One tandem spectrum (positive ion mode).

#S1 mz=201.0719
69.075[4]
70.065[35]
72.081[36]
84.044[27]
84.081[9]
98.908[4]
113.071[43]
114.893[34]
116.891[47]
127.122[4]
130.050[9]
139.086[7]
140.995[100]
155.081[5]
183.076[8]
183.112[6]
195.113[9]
No confident formula. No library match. Retention time: 15 s.

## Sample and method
Species: Homo sapiens
MS platform: Q Exactive
Preparation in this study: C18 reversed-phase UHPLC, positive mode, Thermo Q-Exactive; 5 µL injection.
Time: 10:00
Method: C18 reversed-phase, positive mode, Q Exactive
Study: SEED - - part 1 Jan 2018
Keywords: SEED, Human
